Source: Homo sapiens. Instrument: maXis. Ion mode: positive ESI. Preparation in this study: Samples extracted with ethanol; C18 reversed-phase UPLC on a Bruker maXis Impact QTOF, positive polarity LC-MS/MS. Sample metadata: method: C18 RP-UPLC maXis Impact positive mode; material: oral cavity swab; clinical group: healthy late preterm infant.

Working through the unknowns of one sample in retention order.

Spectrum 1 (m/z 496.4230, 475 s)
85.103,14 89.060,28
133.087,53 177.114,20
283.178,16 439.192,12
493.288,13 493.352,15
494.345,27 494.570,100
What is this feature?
Tentative composition C26H58NO7+. This scan alone may not settle the call.

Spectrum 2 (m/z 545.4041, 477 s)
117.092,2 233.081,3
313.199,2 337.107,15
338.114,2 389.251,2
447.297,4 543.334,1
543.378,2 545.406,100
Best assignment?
Tentative composition C28H58NaO8+. Another ion of the same compound would help confirm this.

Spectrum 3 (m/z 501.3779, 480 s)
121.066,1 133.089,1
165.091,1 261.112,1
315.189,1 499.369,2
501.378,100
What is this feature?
Tentative composition C26H54NaO7+. Another ion of the same compound would help confirm this.

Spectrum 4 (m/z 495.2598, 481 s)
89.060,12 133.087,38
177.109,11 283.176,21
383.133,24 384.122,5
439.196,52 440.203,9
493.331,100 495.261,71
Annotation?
Losses from the precursor: C4H8 to 439.196. By mass alone: 89.060 C4H9O2+. No formula scored well. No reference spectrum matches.

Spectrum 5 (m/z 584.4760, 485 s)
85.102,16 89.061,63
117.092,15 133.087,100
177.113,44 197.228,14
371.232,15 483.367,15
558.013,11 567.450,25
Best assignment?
[M+NH4]+ of C30H62O9; a weak lead is CCCCCCCCCCCCCCOCCOCCOCCOCCOCCOCCOCCOCCO or something close to it. This scan alone may not settle the call. Confidence 0.52.
Fragment ions: m/z 567.450 C30H63O9+; m/z 197.228 C14H29+; m/z 177.113 C8H17O4+; m/z 133.087 C6H13O3+; m/z 117.092 C6H13O2+; m/z 89.061 C4H9O2+; m/z 85.102 C6H13+
Ranked candidates for C30H62O9 [M+NH4]+: CCCCCCCCCCCCCCOCCOCCOCCOCCOCCOCCOCCOCCO: 0.52; something else: 0.48

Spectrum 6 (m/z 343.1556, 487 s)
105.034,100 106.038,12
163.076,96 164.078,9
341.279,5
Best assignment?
[M+H]+ of C20H22O5; best candidate, uncertain: Di(propylene glycol) dibenzoate, CC(COCC(C)OC(=O)c1ccccc1)OC(=O)c1ccccc1. Likely class: Benzene and substituted derivatives. Confidence 0.61.
Fragment ions: m/z 163.076 C10H11O2+; m/z 105.034 C7H5O+
Ranked candidates for C20H22O5 [M+H]+: Di(propylene glycol) dibenzoate, CC(COCC(C)OC(=O)c1ccccc1)OC(=O)c1ccccc1: 0.61; 2-(2-benzoyloxypropoxy)propyl benzoate, CC(COC(=O)c1ccccc1)OCC(C)OC(=O)c1ccccc1: 0.11; 3-(3-benzoyloxypropoxy)propyl benzoate, O=C(OCCCOCCCOC(=O)c1ccccc1)c1ccccc1: 0.10; 2-(1-benzoyloxypropan-2-yloxy)propyl benzoate, CC(COC(=O)c1ccccc1)OC(C)COC(=O)c1ccccc1: 0.09; something else: 0.09

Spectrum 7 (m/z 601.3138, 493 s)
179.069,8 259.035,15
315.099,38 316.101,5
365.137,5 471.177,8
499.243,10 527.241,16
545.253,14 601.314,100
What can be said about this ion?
C28H51NaO10P+; most likely C28H51O10P as [M+Na]+. No structure assigned. This scan alone may not settle the call. Confidence 0.78.
Fragment ions: m/z 601.314 precursor; m/z 545.253 C24H43NaO10P+; m/z 527.241 C24H41NaO9P+; m/z 471.177 C20H33NaO9P+

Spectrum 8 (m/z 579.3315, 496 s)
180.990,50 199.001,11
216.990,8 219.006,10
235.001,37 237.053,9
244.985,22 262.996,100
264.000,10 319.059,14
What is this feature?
C28H52O10P+; most likely C28H51O10P as [M+H]+. No structure assigned. This scan alone may not settle the call. Confidence 0.76.
Fragment ions: m/z 244.985 C8H6O7P+; m/z 216.990 C7H6O6P+; m/z 180.990 C4H6O6P+
Ranked candidates for C28H51O10P [M+H]+: CCCCOC(=O)CC(C(=O)OCCCC)P(=O)(OCCCC)C(CC(=O)OCCCC)C(=O)OCCCC (in silico): 0.13; something else: 0.87

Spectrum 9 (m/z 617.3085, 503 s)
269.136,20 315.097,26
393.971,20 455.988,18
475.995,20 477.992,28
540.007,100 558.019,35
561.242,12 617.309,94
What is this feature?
Tentative composition C28H51NaO11P+. Much of the strong signal is not assigned to this ion.

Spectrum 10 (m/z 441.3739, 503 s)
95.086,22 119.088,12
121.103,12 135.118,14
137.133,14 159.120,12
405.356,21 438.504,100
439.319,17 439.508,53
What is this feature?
Ion formula C30H49O2+; adduct and structure open. This scan alone may not settle the call. Much of the strong signal is not assigned to this ion.

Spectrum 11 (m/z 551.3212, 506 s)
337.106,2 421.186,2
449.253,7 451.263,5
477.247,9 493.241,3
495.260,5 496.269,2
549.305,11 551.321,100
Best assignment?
Tentative composition C28H48NaO9+. Another ion of the same compound would help confirm this. Confidence 0.63.
Fragment ions: m/z 551.321 precursor; m/z 495.260 C24H40NaO9+; m/z 493.241 C24H38NaO9+; m/z 477.247 C24H38NaO8+; m/z 421.186 C20H30NaO8+

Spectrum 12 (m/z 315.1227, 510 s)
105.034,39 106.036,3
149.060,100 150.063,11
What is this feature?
Likely Diethylene glycol dibenzoate, O=C(OCCOCCOC(=O)c1ccccc1)c1ccccc1 or a close isomer (C18H18O5, [M+H]+). Confidence 0.89.
Fragment ions: m/z 149.060 C9H9O2+; m/z 105.034 C7H5O+
Ranked candidates for C18H18O5 [M+H]+: Diethylene glycol dibenzoate, O=C(OCCOCCOC(=O)c1ccccc1)c1ccccc1: 0.42; something else: 0.58

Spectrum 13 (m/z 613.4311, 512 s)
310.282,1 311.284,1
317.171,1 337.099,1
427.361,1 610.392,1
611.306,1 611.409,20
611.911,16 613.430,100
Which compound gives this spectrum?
Ion formula C32H62NaO9+; adduct and structure open. Another ion of the same compound would help confirm this.

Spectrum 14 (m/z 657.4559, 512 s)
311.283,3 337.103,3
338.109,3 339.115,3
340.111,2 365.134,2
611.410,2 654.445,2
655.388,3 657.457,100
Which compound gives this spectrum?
Ion formula C34H66NaO10+; adduct and structure open. This scan alone may not settle the call.

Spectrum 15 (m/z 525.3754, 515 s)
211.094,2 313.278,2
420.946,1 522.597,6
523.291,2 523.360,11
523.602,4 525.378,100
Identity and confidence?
Tentative composition C28H54NaO7+. This scan alone may not settle the call.

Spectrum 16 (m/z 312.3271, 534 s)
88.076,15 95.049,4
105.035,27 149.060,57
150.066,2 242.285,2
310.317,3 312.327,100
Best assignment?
Ion formula C20H42NO+; adduct and structure open. This scan alone may not settle the call.

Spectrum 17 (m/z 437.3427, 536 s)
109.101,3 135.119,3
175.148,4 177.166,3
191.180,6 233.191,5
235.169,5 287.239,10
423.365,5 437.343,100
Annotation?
Ion formula C30H45O2+; adduct and structure open. Likely class: Prenol lipids. This scan alone may not settle the call. Confidence 0.98.
Fragment ions: m/z 437.343 precursor; m/z 287.239 C20H31O+; m/z 235.169 C15H23O2+; m/z 233.191 C16H25O+; m/z 191.180 C14H23+; m/z 175.148 C13H19+; m/z 109.101 C8H13+
Ranked candidates for C30H44O2 [M+H]+: CC1CCC2(C)CCC3(C)C(=CC(=O)C4C5(C)C=CC(=O)C(C)(C)C5CCC43C)C2C1C (in silico): 0.05; CC1(C)CCC2(C)CCC3(C)C(=CC(=O)C4C5(C)C=CC(=O)C(C)(C)C5CCC43C)C2C1 (in silico): 0.05; something else: 0.90

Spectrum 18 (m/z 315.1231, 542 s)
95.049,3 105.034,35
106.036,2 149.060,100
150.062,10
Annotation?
Likely Diethylene glycol dibenzoate, O=C(OCCOCCOC(=O)c1ccccc1)c1ccccc1 or a close isomer (C18H18O5, [M+H]+). Confidence 0.89.
Fragment ions: m/z 149.060 C9H9O2+; m/z 105.034 C7H5O+
Ranked candidates for C18H18O5 [M+H]+: Diethylene glycol dibenzoate, O=C(OCCOCCOC(=O)c1ccccc1)c1ccccc1: 0.42; something else: 0.58

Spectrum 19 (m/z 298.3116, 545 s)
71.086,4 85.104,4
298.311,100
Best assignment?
Ion formula C19H40NO+; adduct and structure open.

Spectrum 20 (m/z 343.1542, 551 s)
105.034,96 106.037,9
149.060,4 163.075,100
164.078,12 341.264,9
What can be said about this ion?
[M+H]+ of C20H22O5; best candidate, uncertain: Di(propylene glycol) dibenzoate, CC(COCC(C)OC(=O)c1ccccc1)OC(=O)c1ccccc1. Likely class: Benzene and substituted derivatives. Confidence 0.61.
Fragment ions: m/z 163.075 C10H11O2+; m/z 105.034 C7H5O+
Ranked candidates for C20H22O5 [M+H]+: Di(propylene glycol) dibenzoate, CC(COCC(C)OC(=O)c1ccccc1)OC(=O)c1ccccc1: 0.61; 2-(2-benzoyloxypropoxy)propyl benzoate, CC(COC(=O)c1ccccc1)OCC(C)OC(=O)c1ccccc1: 0.11; 3-(3-benzoyloxypropoxy)propyl benzoate, O=C(OCCCOCCCOC(=O)c1ccccc1)c1ccccc1: 0.10; 2-(1-benzoyloxypropan-2-yloxy)propyl benzoate, CC(COC(=O)c1ccccc1)OC(C)COC(=O)c1ccccc1: 0.09; something else: 0.09

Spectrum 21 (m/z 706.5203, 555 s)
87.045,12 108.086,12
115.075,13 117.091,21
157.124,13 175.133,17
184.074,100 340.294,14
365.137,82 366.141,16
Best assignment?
By mass alone: 157.124 C9H17O2+, 87.045 C4H7O2+. No formula scored well. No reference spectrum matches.

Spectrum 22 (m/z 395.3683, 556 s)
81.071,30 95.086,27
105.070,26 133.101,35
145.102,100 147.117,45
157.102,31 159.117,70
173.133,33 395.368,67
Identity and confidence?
C29H47+; most likely C29H50O2 as [M+H-2H2O]+. No structure assigned. Likely class: Steroids and steroid derivatives. Confidence 0.90.
Fragment ions: m/z 395.368 precursor; m/z 173.133 C13H17+; m/z 159.117 C12H15+; m/z 157.102 C12H13+; m/z 147.117 C11H15+; m/z 145.102 C11H13+; m/z 133.101 C10H13+; m/z 105.070 C8H9+; m/z 95.086 C7H11+; m/z 81.071 C6H9+

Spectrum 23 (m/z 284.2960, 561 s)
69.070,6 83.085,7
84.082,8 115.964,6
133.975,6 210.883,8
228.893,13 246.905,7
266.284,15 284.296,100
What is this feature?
C18H38NO+; most likely C18H37NO as [M+H]+. No structure assigned.

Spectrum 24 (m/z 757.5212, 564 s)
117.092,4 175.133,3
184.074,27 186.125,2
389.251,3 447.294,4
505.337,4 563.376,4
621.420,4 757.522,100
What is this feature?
Tentative composition C42H75N2NaO6P+. Another ion of the same compound would help confirm this. Confidence 0.75.
Fragment ions: m/z 757.522 precursor; m/z 186.125 C11H17NNa+; m/z 175.133 C9H19O3+; m/z 117.092 C6H13O2+

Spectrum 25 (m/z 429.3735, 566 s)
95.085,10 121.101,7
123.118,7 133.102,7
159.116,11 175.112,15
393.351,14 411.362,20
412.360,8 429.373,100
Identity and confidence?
[M+H]+ of C29H48O2; a weak lead is CCC(CCC(C)C1CCC2C3C(=O)C=C4CC(O)CCC4(C)C3CCC12C)C(C)C or something close to it. Likely class: Steroids and steroid derivatives. Confidence 0.50.
Fragment ions: m/z 429.373 precursor; m/z 411.362 C29H47O+; m/z 393.351 C29H45+; m/z 175.112 C12H15O+; m/z 159.116 C12H15+; m/z 133.102 C10H13+; m/z 123.118 C9H15+; m/z 121.101 C9H13+; m/z 95.085 C7H11+
Ranked candidates for C29H48O2 [M+H]+: CCC(CCC(C)C1CCC2C3C(=O)C=C4CC(O)CCC4(C)C3CCC12C)C(C)C: 0.24; 6alpha-hydroxystigmast-4-en-3-one, CCC(CCC(C)C1CCC2C3CC(O)C4=CC(=O)CCC4(C)C3CCC12C)C(C)C: 0.10; CCC(CCC(C)C1CCC2C3C(C=O)=C4CC(O)CCC4(C)C3CCC12C)C(C)C: 0.05; something else: 0.61

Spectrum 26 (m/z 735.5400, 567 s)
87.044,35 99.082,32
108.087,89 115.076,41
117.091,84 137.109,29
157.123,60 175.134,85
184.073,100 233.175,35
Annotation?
Tentative composition C42H76N2O6P+. This scan alone may not settle the call. Confidence 0.81.
Fragment ions: m/z 157.123 C9H17O2+; m/z 117.091 C6H13O2+; m/z 115.076 C6H11O2+; m/z 99.082 C6H11O+; m/z 87.044 C4H7O2+

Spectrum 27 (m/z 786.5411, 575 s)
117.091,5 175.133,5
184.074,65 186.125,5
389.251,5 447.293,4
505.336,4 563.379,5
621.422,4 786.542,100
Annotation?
Tentative composition C44H78NNaO7P+. Another ion of the same compound would help confirm this. Confidence 0.74.
Fragment ions: m/z 786.542 precursor; m/z 186.125 C11H17NNa+; m/z 175.133 C9H19O3+; m/z 117.091 C6H13O2+

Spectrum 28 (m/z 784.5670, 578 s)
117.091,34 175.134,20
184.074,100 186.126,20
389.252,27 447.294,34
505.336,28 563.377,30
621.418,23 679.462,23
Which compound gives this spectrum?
Tentative composition C44H83NO6PS+. This scan alone may not settle the call. Confidence 0.52.
Fragment ions: m/z 447.294 C27H43O3S+; m/z 389.252 C24H37O2S+; m/z 186.126 C13H16N+; m/z 175.134 C9H19O3+; m/z 117.091 C6H13O2+
Ranked candidates for C44H83NO6PS [M]+: arachidonoyl monothiophosphatidylcholine, CCCCCC=CCC=CCC=CCC=CCCCC(=O)SC(COCCCCCCCCCCCCCCCC)COP(=O)(O)OCC[N+](C)(C)C: 0.27; something else: 0.73

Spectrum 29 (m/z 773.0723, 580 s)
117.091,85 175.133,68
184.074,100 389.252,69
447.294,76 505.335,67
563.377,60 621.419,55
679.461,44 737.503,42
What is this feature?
No formula scored well. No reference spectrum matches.

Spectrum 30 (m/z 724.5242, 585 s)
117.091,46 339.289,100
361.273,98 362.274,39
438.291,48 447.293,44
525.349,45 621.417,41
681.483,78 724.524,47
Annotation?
Tentative composition C41H75NO7P+. This scan alone may not settle the call. Confidence 0.79.
Fragment ions: m/z 724.524 precursor; m/z 681.483 C39H70O7P+; m/z 361.273 C23H37O3+; m/z 339.289 C21H39O3+; m/z 117.091 C6H13O2+

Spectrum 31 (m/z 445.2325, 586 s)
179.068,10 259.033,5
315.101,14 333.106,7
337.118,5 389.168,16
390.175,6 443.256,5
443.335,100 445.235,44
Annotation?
Tentative composition C20H39NaO7P+. Much of the strong signal is not assigned to this ion.

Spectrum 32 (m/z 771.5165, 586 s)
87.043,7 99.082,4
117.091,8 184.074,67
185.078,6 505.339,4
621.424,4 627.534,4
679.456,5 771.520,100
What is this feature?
By mass alone: 99.082 C6H11O+, 87.043 C4H7O2+. No formula scored well. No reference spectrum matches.

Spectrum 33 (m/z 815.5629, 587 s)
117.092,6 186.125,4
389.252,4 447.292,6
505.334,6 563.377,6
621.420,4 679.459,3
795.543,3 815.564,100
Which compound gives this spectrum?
Tentative composition C46H81NaO8P+. Another ion of the same compound would help confirm this. Confidence 0.51.
Fragment ions: m/z 815.564 precursor; m/z 563.377 C31H57NaO5P+; m/z 117.092 C6H13O2+

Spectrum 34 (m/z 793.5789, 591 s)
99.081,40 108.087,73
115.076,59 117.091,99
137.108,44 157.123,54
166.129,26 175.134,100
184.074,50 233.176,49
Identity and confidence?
By mass alone: 137.108 C8H13N2+. No formula scored well. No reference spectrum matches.
